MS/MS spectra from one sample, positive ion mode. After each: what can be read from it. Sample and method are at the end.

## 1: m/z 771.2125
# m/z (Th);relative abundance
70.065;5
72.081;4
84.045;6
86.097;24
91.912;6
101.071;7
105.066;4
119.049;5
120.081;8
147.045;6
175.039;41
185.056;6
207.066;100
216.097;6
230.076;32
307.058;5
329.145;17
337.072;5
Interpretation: Fragments with one fitting formula: 120.081 C8H10N+, 101.071 C4H9N2O+, 86.097 C5H12N+, 84.045 C4H6NO+. Commonly read as 86.097 (leucine or isoleucine immonium), though other structures fit. Formula: undetermined. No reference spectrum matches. It comes off at 3.1 min.

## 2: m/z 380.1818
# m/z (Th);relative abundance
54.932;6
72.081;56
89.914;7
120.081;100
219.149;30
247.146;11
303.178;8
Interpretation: [M+H]+ of C18H25N3O6; a weak lead is Val-Phe-Asp, CC(C)C(N)C(=O)NC(Cc1ccccc1)C(=O)NC(CC(=O)O)C(=O)O or something close to it. Class: Polypeptides. It comes off at 1.2 min.
Ranked candidates for C18H25N3O6 [M+H]+: Val-Phe-Asp, CC(C)C(N)C(=O)NC(Cc1ccccc1)C(=O)NC(CC(=O)O)C(=O)O (0.62); something else (0.38)
Peak assignments: 72.081 = C4H10N+; 120.081 = C8H10N+; 219.149 = C13H19N2O+ (C5H7NO5 lost)

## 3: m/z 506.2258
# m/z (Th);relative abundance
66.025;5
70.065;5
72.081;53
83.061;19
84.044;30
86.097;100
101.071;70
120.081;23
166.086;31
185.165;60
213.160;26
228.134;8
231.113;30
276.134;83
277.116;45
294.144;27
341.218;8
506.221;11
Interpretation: Fragments with one fitting formula: 120.081 C8H10N+, 101.071 C4H9N2O+, 86.097 C5H12N+, 84.044 C4H6NO+, 83.061 C4H7N2+, 72.081 C4H10N+. Commonly read as 120.081 (phenylalanine immonium), 86.097 (leucine or isoleucine immonium), 84.044 (glutamate or glutamine fragment), though other structures fit. Formula: undetermined. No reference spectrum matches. It comes off at 2.9 min.

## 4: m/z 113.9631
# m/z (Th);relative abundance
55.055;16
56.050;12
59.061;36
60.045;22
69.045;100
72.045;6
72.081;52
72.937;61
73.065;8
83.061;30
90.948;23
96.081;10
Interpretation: Probably not a sample metabolite as such: iron adduct ion, FeC2H4NO+. This scan alone may not settle the call. It comes off at 11.8 min.

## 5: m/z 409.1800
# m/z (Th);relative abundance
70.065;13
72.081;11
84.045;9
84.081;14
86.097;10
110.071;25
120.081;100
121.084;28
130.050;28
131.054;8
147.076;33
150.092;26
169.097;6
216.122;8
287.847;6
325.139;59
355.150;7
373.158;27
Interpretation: Ion C16H29N2O10+, likely [M+H]+ of C16H28N2O10; structure open. This scan alone may not settle the call. It comes off at 0.4 min.
Peak assignments: 70.065 = C4H8N+; 72.081 = C4H10N+; 84.045 = C4H6NO+; 84.081 = C5H10N+; 86.097 = C5H12N+; 120.081 = C8H10N+; 130.050 = C5H8NO3+; 147.076 = C5H11N2O3+; 150.092 = C9H12NO+; 169.097 = C8H13N2O2+; 216.122 = C10H18NO4+ (C6H11NO6 lost); 325.139 = C15H21N2O6+ (CH8O4 lost); 355.150 = C16H23N2O7+ (3 H2O lost)

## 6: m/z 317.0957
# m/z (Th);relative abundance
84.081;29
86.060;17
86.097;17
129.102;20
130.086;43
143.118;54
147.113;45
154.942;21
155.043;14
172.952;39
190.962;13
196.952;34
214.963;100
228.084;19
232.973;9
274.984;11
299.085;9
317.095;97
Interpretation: Ion C10H18N2NaO8+, likely [M+Na]+ of C10H18N2O8; structure open. This scan alone may not settle the call. It comes off at 0.3 min.
Ranked candidates for C10H18N2O8 [M+Na]+: NC(=O)CC(NC(C=O)C(O)C(O)C(O)CO)C(=O)O (in silico) (0.06); NC(=O)CC(NC1OC(CO)C(O)C(O)C1O)C(=O)O (0.06); NC(=O)CC(NCC1(O)OCC(O)C(O)C1O)C(=O)O (0.04); NC(=O)CC(NC1C(O)OC(CO)C(O)C1O)C(=O)O (in silico) (0.03); something else (0.81)
Peak assignments: 84.081 = C5H10N+; 86.060 = C4H8NO+; 86.097 = C5H12N+; 129.102 = C6H13N2O+ (C4H5NaO7 lost); 130.086 = C6H12NO2+ (C4H6NNaO6 lost); 143.118 = C7H15N2O+ (C3H3NaO7 lost); 147.113 = C6H15N2O2+ (C4H3NaO6 lost); 155.043 = C4H8N2NaO3+ (C6H10O5 lost); 228.084 = C8H15NNaO5+ (C2H3NO3 lost); 299.085 = C10H16N2NaO7+ (H2O lost); 317.095 = precursor

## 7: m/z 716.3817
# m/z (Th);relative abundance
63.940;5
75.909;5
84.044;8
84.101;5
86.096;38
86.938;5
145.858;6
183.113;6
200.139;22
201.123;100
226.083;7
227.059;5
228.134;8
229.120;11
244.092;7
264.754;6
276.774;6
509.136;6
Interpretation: Ion C31H54N7O12+, likely [M+H]+ of C31H53N7O12; structure open. Class: Carboxylic acids and derivatives. It comes off at 3.4 min.
Peak assignments: 84.044 = C4H6NO+; 86.096 = C5H12N+; 183.113 = C9H15N2O2+; 200.139 = C9H18N3O2+; 201.123 = C9H17N2O3+; 228.134 = C10H18N3O3+; 229.120 = C11H13N6+; 244.092 = C9H14N3O5+

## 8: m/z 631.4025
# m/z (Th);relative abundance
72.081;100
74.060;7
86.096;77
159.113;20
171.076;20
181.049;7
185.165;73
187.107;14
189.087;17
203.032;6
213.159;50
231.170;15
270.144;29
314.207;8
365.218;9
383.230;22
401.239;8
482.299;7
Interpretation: [M+H]+ of C29H54N6O9; a weak lead is CC(C)CC(N)C(=O)NC(C(=O)NC(C(=O)NC(C(=O)NC(CO)C(=O)NC(CC(C)C)C(=O)O)C(C)C)C(C)O)C(C)C or something close to it. It comes off at 3.2 min.
Peak assignments: 72.081 = C4H10N+; 74.060 = C3H8NO+; 86.096 = C5H12N+; 159.113 = C7H15N2O2+; 171.076 = C7H11N2O3+; 181.049 = C9H9O4+; 185.165 = C10H21N2O+; 187.107 = C8H15N2O3+; 189.087 = C7H13N2O4+; 213.159 = C11H21N2O2+; 231.170 = C11H23N2O3+; 270.144 = C12H20N3O4+; 314.207 = C15H28N3O4+; 401.239 = C18H33N4O6+

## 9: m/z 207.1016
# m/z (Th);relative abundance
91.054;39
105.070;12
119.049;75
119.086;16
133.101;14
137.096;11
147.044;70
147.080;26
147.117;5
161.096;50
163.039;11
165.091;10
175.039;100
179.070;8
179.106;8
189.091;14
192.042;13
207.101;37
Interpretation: Composition C12H15O3+; not identified further. It comes off at 3.2 min.
Peak assignments: 91.054 = C7H7+ (C5H8O3 lost); 105.070 = C8H9+ (C4H6O3 lost); 119.049 = C8H7O+ (C4H8O2 lost); 119.086 = C9H11+ (C3H4O3 lost); 133.101 = C10H13+ (C2H2O3 lost); 137.096 = C9H13O+ (C3H2O2 lost); 147.044 = C9H7O2+ (C3H8O lost); 147.080 = C10H11O+ (C2H4O2 lost); 161.096 = C11H13O+ (CH2O2 lost); 163.039 = C9H7O3+ (C3H8 lost); 165.091 = C10H13O2+ (C2H2O lost); 179.070 = C10H11O3+ (C2H4 lost); 179.106 = C11H15O2+ (CO lost); 189.091 = C12H13O2+ (H2O lost); 207.101 = precursor

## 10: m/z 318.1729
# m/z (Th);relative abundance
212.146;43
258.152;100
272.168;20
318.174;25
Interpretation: Ion C15H28NO4S+, likely [M+H]+ of C15H27NO4S; structure open. Class: Carboxylic acids and derivatives. It comes off at 4.5 min.
Peak assignments: 212.146 = C12H22NS+ (C3H6O4 lost); 258.152 = C13H24NO2S+ (C2H4O2 lost); 272.168 = C14H26NO2S+ (CH2O2 lost); 318.174 = precursor

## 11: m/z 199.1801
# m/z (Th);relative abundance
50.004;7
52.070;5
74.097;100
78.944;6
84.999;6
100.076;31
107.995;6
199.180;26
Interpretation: Ion C11H23N2O+, likely [M+H]+ of C11H22N2O; structure open. Class: Organic carbonic acids and derivatives. It comes off at 9.1 min.
Ranked candidates for C11H22N2O [M+H]+: 3-cyclohexyl-1,1-diethylurea, CCN(CC)C(=O)NC1CCCCC1 (0.42); something else (0.58)
Peak assignments: 74.097 = C4H12N+ (C7H11NO lost); 100.076 = C5H10NO+ (C6H13N lost); 199.180 = precursor

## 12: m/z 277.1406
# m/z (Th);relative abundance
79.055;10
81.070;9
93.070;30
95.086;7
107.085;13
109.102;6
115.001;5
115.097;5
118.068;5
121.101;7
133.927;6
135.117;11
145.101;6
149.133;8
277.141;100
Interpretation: Tentative composition C14H22NaO4+. This spectrum alone may not be enough to confirm it. It comes off at 3.9 min.
Peak assignments: 79.055 = C6H7+ (C8H15NaO4 lost); 81.070 = C6H9+ (C8H13NaO4 lost); 93.070 = C7H9+ (C7H13NaO4 lost); 95.086 = C7H11+ (C7H11NaO4 lost); 107.085 = C8H11+ (C6H11NaO4 lost); 109.102 = C8H13+ (C6H9NaO4 lost); 121.101 = C9H13+ (C5H9NaO4 lost); 135.117 = C10H15+ (C4H7NaO4 lost); 145.101 = C11H13+ (C3H9NaO4 lost); 149.133 = C11H17+ (C3H5NaO4 lost); 277.141 = precursor

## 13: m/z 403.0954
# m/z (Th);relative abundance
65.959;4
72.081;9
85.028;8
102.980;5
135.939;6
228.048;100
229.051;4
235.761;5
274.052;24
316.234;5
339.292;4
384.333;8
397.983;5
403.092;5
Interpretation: Tentative composition C19H19N2O6S+. This scan alone may not settle the call. It comes off at 4.2 min.
Peak assignments: 72.081 = C4H10N+; 85.028 = C4H5O2+; 228.048 = C13H10NOS+ (C6H9NO5 lost); 274.052 = C14H12NO3S+ (C5H7NO3 lost); 403.092 = precursor

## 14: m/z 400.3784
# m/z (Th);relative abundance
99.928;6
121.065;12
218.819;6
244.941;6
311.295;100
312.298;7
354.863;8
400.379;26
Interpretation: [M]+ of C24H50NO3; a weak lead is 2-hydroxyethyl-dimethyl-(2-octadecanoyloxyethyl)azanium, CCCCCCCCCCCCCCCCCC(=O)OCC[N+](C)(C)CCO or something close to it. It comes off at 7.7 min.
Ranked candidates for C24H50NO3 [M]+: 2-hydroxyethyl-dimethyl-(2-octadecanoyloxyethyl)azanium, CCCCCCCCCCCCCCCCCC(=O)OCC[N+](C)(C)CCO (0.42); something else (0.58)
Peak assignments: 121.065 = C8H9O+; 311.295 = C20H39O2+ (C4H11NO lost); 400.379 = precursor

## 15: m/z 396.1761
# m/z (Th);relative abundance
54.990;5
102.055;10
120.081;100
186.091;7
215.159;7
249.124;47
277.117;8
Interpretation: [M+H]+ of C18H25N3O7; a weak lead is Phe-Glu-Thr, CC(O)C(NC(=O)C(CCC(=O)O)NC(=O)C(N)Cc1ccccc1)C(=O)O or something close to it. It comes off at 1.1 min.
Ranked candidates for C18H25N3O7 [M+H]+: Phe-Glu-Thr, CC(O)C(NC(=O)C(CCC(=O)O)NC(=O)C(N)Cc1ccccc1)C(=O)O (0.40); Glu-Phe-Thr, CC(O)C(NC(=O)C(Cc1ccccc1)NC(=O)C(N)CCC(=O)O)C(=O)O (0.20); something else (0.40)
Peak assignments: 102.055 = C4H8NO2+; 120.081 = C8H10N+; 186.091 = C12H12NO+; 249.124 = C13H17N2O3+ (C5H9NO4 lost); 277.117 = C14H17N2O4+ (C4H9NO3 lost)

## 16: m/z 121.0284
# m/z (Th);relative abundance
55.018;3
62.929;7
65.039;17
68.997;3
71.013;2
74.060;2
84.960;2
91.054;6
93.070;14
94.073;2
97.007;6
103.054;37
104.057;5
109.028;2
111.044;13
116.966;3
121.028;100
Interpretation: Composition C7H5O2+; not identified further. It comes off at 0.7 min.

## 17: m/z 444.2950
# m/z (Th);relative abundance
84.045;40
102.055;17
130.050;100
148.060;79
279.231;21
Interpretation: [M+H]+ of C23H41NO7; a weak lead is 2-(17-carboxyheptadecanoylamino)pentanedioic acid, O=C(O)CCCCCCCCCCCCCCCCC(=O)NC(CCC(=O)O)C(=O)O or something close to it. Class: Carboxylic acids and derivatives. It comes off at 4.6 min.
Ranked candidates for C23H41NO7 [M+H]+: 2-(17-carboxyheptadecanoylamino)pentanedioic acid, O=C(O)CCCCCCCCCCCCCCCCC(=O)NC(CCC(=O)O)C(=O)O (0.17); O=C(O)CCC(NC(=O)CCCCCCCC1OC1CCCCCCCCO)C(=O)O (in silico) (0.05); CCCCCCC(O)CC1OC1CCCCCCCC(=O)NC(CCC(=O)O)C(=O)O (in silico) (0.04); something else (0.74)
Peak assignments: 84.045 = C4H6NO+; 102.055 = C4H8NO2+; 130.050 = C5H8NO3+; 148.060 = C5H10NO4+; 279.231 = C18H31O2+ (C5H11NO5 lost)

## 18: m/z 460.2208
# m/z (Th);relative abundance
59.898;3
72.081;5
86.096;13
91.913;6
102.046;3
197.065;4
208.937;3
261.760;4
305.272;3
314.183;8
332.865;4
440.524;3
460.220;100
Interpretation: Tentative composition C25H31N3NaO4+. This scan alone may not settle the call. It comes off at 2.9 min.

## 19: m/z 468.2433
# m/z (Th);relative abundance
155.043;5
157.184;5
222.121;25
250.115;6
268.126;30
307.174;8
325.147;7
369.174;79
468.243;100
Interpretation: Tentative composition C19H35N5NaO7+. Another ion of the same compound would help confirm this. It comes off at 2.5 min.
Peak assignments: 155.043 = C4H8N2NaO3+; 222.121 = C9H17N3NaO2+; 268.126 = C10H19N3NaO4+; 369.174 = C14H26N4NaO6+ (C5H9NO lost); 468.243 = precursor

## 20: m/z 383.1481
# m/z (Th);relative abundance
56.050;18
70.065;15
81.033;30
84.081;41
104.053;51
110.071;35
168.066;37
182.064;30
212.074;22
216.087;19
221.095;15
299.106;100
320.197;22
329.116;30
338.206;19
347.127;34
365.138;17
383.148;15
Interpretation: Ion C14H27N2O8S+, likely [M+H]+ of C14H26N2O8S; structure open. Class: Carboxylic acids and derivatives. This scan alone may not settle the call. It comes off at 0.4 min.
Ranked candidates for C14H26N2O8S [M+H]+: CSCCC(NCC(=O)C(O)C(O)C(O)CO)C(=O)NC(C)C(=O)O (in silico) (0.07); CSCCC(NC(=O)C(C)NCC(=O)C(O)C(O)C(O)CO)C(=O)O (in silico) (0.03); something else (0.90)
Peak assignments: 56.050 = C3H6N+; 70.065 = C4H8N+; 81.033 = C5H5O+; 84.081 = C5H10N+; 104.053 = C4H10NS+; 168.066 = C8H10NO3+; 182.064 = C9H12NOS+; 216.087 = C9H14NO5+ (C5H13NO3S lost); 221.095 = C8H17N2O3S+ (C6H10O5 lost); 299.106 = C13H19N2O4S+ (CH8O4 lost); 329.116 = C14H21N2O5S+ (3 H2O lost); 347.127 = C14H23N2O6S+ (2 H2O lost); 365.138 = C14H25N2O7S+ (H2O lost); 383.148 = precursor

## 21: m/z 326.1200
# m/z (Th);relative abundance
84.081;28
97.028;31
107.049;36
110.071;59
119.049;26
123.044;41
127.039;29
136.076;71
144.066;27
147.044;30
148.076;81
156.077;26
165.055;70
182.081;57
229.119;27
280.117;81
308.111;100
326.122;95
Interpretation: Fragments with one fitting formula: 156.077 C6H10N3O2+, 144.066 C6H10NO3+, 136.076 C8H10NO+, 127.039 C6H7O3+, 123.044 C7H7O2+, 110.071 C5H8N3+, 107.049 C7H7O+, 97.028 C5H5O2+, 84.081 C5H10N+. Commonly read as 136.076 (tyrosine immonium), 110.071 (histidine immonium), 84.081 (lysine or pipecolate immonium), though other structures fit. Formula: undetermined. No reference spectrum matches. It comes off at 0.4 min.

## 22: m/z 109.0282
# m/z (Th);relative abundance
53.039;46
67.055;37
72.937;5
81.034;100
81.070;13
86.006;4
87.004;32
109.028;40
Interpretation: [M+H-H2O]+ of C6H6O3; a weak lead is 5-Hydroxymethyl-2-furancarboxaldehyde, O=Cc1ccc(CO)o1 or something close to it. It comes off at 5.1 min.
Ranked candidates: 5-Hydroxymethyl-2-furancarboxaldehyde, O=Cc1ccc(CO)o1 as [M+H-H2O]+ (0.41); 1,4-benzoquinone, O=C1C=CC(=O)C=C1 as [M+H]+ (0.04); something else (0.55)
Peak assignments: 53.039 = C4H5+ (C2O2 lost); 81.034 = C5H5O+ (CO lost); 109.028 = precursor

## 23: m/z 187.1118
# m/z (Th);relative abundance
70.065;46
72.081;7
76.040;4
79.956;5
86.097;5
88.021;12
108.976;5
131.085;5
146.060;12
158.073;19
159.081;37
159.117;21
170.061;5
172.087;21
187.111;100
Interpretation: Mass differences fit CO to 159.117, C2H4 to 159.081. Fragments with one fitting formula: 159.117 C12H15+, 131.085 C10H11+. Formula: undetermined. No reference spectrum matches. It comes off at 2.5 min.

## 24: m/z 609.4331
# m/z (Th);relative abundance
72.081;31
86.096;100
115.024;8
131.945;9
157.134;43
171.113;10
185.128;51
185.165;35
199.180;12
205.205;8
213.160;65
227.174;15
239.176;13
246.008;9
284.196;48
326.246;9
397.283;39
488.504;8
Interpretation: Tentative composition C31H57N6O6+. It comes off at 4.2 min.
Peak assignments: 72.081 = C4H10N+; 86.096 = C5H12N+; 157.134 = C8H17N2O+; 171.113 = C8H15N2O2+; 185.128 = C9H17N2O2+; 185.165 = C10H21N2O+; 199.180 = C11H23N2O+; 213.160 = C11H21N2O2+; 227.174 = C12H23N2O2+; 239.176 = C13H23N2O2+; 284.196 = C14H26N3O3+; 397.283 = C22H39NO5+•

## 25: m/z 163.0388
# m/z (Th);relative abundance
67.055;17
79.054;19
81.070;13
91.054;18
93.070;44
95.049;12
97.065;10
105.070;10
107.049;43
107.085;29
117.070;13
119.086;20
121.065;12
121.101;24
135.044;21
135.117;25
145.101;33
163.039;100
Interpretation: Composition C9H7O3+; not identified further. It comes off at 3.5 min.

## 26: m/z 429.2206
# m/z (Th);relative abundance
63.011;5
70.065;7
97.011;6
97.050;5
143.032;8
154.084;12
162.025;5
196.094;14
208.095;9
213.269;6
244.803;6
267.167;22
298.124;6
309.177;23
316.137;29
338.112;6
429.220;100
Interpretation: Ion C18H34N2NaO8+, likely [M+Na]+ of C18H34N2O8; structure open. This scan alone may not settle the call. It comes off at 2.1 min.
Peak assignments: 63.011 = C4HN+•; 70.065 = C4H8N+; 143.032 = C4H8NaO4+; 154.084 = C6H13NNaO2+; 196.094 = C8H15NNaO3+; 208.095 = C9H15NNaO3+; 267.167 = C12H24N2NaO3+ (C6H10O5 lost); 309.177 = C14H26N2NaO4+ (C4H8O4 lost); 316.137 = C12H23NNaO7+ (C6H11NO lost); 429.220 = precursor

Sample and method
Organism: Mus musculus
MS platform: Q Exactive
Preparation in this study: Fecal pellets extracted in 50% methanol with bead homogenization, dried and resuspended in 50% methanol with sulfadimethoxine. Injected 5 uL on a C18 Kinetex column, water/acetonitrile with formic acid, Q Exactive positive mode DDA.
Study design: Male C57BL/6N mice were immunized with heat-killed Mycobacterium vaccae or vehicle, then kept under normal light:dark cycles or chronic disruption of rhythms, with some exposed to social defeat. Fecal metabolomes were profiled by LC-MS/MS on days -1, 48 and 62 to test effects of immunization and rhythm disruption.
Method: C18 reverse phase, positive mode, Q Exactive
Setting: normal light:dark cycle
Social defeat: SD
Latitude and longitude as deposited: 40.10 N, 107.25 W
Treatment: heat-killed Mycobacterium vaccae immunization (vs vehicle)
Strain: C57BL/6N
Material: feces
Time: day 48
Study: ONR Primary - Stool
